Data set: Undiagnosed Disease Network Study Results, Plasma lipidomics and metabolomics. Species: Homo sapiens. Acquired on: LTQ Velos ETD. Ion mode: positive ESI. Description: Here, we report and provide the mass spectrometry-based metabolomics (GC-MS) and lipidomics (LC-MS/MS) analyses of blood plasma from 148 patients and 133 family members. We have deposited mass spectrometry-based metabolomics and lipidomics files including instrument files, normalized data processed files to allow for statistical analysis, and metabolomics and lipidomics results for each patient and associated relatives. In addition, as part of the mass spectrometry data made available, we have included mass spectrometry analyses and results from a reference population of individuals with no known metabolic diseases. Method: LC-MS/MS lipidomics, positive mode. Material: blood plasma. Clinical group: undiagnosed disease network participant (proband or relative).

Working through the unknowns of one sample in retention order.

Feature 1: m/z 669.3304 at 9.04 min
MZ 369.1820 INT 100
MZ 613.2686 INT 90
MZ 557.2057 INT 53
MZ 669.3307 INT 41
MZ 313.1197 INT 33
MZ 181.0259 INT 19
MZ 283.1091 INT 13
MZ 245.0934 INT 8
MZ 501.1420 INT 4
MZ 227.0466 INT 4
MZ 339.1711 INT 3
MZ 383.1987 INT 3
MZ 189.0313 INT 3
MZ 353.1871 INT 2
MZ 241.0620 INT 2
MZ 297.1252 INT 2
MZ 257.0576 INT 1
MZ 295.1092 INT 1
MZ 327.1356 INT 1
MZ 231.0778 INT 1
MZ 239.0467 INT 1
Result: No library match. Candidate ion formulas, none certain: C41H46N2NaO5+ (100% of fragment height). Precursor loses C4H8 to 613.2686.

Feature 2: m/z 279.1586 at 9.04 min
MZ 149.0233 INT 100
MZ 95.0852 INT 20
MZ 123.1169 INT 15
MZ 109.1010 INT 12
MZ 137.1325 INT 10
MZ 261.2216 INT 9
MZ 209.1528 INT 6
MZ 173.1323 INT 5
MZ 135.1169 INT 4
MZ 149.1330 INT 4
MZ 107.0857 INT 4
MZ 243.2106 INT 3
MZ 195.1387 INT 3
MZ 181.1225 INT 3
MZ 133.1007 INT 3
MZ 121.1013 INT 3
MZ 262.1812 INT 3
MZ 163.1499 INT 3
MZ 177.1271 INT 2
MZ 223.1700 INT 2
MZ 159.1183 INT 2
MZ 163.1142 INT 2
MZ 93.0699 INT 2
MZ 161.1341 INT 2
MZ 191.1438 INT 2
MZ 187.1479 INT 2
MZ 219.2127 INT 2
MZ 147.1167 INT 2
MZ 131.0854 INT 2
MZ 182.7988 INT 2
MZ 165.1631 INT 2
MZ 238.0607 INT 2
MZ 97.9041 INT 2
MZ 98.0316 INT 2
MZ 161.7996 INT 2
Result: Ion C16H23O4+, likely [M+H]+ of C16H22O4; structure open. (p = 0.98).
Candidates for C16H22O4 [M+H]+, with the chance of each: Dibutyl phthalate, CCCCOC(=O)c1ccccc1C(=O)OCCCC, p=30%; Diisobutyl phthalate, CC(C)COC(=O)c1ccccc1C(=O)OCC(C)C, p=10%; MEHP, CCCCC(CC)COC(=O)c1ccccc1C(=O)O, p=4%; something else, p=56%

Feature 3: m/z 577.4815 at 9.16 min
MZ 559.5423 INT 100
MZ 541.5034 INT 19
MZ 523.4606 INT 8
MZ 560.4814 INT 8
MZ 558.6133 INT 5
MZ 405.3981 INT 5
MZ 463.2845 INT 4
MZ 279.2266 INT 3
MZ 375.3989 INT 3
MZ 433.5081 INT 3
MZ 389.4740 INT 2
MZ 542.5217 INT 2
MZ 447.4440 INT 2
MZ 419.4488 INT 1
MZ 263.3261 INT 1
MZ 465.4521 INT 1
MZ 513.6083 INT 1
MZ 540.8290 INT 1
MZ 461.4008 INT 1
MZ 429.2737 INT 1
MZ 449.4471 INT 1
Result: Composition C36H65O5+; not identified further. This scan alone may not settle the call. Some main peaks are unassigned, so the spectrum may be mixed.

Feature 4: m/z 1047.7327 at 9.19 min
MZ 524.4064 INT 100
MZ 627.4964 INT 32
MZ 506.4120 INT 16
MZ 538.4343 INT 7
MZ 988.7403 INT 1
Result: Composition C52H109N2O14P2+; not identified further. This scan alone may not settle the call. Some main peaks are unassigned, so the spectrum may be mixed.

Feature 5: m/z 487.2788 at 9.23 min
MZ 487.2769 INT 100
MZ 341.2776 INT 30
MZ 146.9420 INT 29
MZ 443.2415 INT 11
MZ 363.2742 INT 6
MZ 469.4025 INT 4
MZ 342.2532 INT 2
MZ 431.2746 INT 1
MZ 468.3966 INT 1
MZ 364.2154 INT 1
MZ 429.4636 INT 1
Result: Tentative composition C23H45NaO7P+. This scan alone may not settle the call.

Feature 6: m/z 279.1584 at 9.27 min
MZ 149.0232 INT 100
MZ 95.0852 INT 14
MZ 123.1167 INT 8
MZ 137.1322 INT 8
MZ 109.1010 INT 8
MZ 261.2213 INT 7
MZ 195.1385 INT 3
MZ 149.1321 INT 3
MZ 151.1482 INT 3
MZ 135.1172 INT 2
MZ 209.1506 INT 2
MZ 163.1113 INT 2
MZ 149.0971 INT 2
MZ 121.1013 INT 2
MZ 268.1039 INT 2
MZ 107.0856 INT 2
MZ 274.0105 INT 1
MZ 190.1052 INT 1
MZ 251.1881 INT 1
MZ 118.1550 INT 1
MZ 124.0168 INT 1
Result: Ion C16H23O4+, likely [M+H]+ of C16H22O4; structure open. (p = 0.96).
Candidates for C16H22O4 [M+H]+, with the chance of each: Dibutyl phthalate, CCCCOC(=O)c1ccccc1C(=O)OCCCC, p=30%; Diisobutyl phthalate, CC(C)COC(=O)c1ccccc1C(=O)OCC(C)C, p=7%; MEHP, CCCCC(CC)COC(=O)c1ccccc1C(=O)O, p=5%; something else, p=58%

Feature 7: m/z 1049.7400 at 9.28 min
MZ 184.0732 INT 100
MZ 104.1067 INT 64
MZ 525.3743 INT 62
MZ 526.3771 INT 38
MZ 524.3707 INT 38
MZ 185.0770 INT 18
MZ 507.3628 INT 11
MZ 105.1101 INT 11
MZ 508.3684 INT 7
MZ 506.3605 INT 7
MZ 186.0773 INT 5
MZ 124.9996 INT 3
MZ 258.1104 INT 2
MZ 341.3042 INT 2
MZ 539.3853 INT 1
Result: Composition C52H109N2O14P2+; not identified further. What was isolated is the M+2 isotope of that ion. (p = 0.92)

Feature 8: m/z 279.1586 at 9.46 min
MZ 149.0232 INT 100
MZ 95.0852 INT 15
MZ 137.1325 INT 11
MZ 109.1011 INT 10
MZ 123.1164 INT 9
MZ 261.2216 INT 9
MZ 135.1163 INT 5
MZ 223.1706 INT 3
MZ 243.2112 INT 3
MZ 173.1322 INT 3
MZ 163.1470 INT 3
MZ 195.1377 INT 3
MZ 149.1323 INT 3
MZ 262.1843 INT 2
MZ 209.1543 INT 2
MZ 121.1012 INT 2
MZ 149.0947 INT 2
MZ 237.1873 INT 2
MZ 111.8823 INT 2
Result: Ion C16H23O4+, likely [M+H]+ of C16H22O4; structure open. (p = 0.95).
Candidates for C16H22O4 [M+H]+, with the chance of each: Dibutyl phthalate, CCCCOC(=O)c1ccccc1C(=O)OCCCC, p=30%; Diisobutyl phthalate, CC(C)COC(=O)c1ccccc1C(=O)OCC(C)C, p=7%; MEHP, CCCCC(CC)COC(=O)c1ccccc1C(=O)O, p=5%; something else, p=58%

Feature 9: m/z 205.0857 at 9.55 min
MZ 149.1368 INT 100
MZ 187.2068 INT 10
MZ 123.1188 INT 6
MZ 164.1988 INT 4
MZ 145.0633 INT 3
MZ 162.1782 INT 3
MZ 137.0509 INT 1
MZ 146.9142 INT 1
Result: Tentative composition C12H13O3+. This scan alone may not settle the call. Some main peaks are unassigned, so the spectrum may be mixed.

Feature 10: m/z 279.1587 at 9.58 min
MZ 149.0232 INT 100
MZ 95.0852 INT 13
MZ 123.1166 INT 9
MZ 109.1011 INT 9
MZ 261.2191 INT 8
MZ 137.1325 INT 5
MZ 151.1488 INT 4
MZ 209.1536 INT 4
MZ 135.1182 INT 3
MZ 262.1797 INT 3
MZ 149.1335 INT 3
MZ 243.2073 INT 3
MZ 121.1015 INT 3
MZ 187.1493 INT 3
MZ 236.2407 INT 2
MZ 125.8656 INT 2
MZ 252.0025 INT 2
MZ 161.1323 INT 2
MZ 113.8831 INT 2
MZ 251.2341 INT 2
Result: Ion C16H23O4+, likely [M+H]+ of C16H22O4; structure open. (p = 0.95).
Candidates for C16H22O4 [M+H]+, with the chance of each: Dibutyl phthalate, CCCCOC(=O)c1ccccc1C(=O)OCCCC, p=30%; Diisobutyl phthalate, CC(C)COC(=O)c1ccccc1C(=O)OCC(C)C, p=7%; MEHP, CCCCC(CC)COC(=O)c1ccccc1C(=O)O, p=5%; something else, p=58%

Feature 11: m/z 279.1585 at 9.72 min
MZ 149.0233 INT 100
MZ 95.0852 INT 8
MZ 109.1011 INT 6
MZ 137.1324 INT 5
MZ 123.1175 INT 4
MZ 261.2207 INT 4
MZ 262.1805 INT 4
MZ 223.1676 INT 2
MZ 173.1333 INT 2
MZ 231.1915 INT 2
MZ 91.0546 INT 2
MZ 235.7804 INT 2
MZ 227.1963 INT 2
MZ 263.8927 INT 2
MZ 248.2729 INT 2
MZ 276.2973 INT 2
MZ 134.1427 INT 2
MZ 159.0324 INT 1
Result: Tentatively Dibutyl phthalate, CCCCOC(=O)c1ccccc1C(=O)OCCCC or a related isomer (C16H22O4, [M+H]+). (p = 0.51).
Candidates for C16H22O4 [M+H]+, with the chance of each: Dibutyl phthalate, CCCCOC(=O)c1ccccc1C(=O)OCCCC, p=51%; Diisobutyl phthalate, CC(C)COC(=O)c1ccccc1C(=O)OCC(C)C, p=7%; MEHP, CCCCC(CC)COC(=O)c1ccccc1C(=O)O, p=5%; something else, p=37%

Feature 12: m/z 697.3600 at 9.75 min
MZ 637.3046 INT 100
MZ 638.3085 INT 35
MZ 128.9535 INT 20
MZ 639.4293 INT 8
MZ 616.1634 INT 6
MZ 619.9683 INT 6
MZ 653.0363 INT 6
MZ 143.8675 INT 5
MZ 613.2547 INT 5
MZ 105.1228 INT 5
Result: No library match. Candidate ion formulas, none certain: C36H57O11S+ (42% of fragment height).

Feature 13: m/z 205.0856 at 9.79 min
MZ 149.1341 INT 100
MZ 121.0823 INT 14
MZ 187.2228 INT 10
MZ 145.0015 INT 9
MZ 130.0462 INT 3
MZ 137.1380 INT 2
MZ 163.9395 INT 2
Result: Tentative composition C12H13O3+. This scan alone may not settle the call. Some main peaks are unassigned, so the spectrum may be mixed.

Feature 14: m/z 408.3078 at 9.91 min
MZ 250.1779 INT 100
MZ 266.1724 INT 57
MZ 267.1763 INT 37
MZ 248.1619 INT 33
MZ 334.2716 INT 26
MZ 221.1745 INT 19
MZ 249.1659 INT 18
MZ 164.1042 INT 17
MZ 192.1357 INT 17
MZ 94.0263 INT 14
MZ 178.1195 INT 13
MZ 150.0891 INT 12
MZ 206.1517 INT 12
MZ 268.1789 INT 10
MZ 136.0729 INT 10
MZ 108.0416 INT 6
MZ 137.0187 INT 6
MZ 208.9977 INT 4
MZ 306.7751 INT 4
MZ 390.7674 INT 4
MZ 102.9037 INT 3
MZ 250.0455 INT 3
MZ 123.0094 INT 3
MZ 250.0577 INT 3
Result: Tentative composition C22H43NNaO4+. Another ion of the same compound would help confirm this. (p = 0.77)

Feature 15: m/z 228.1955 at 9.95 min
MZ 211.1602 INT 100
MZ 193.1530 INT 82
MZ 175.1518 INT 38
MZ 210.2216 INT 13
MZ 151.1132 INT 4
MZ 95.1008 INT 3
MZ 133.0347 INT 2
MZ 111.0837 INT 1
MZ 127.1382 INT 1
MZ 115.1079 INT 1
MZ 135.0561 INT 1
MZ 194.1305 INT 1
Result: Tentative composition C13H26NO2+. This scan alone may not settle the call. Some main peaks are unassigned, so the spectrum may be mixed.
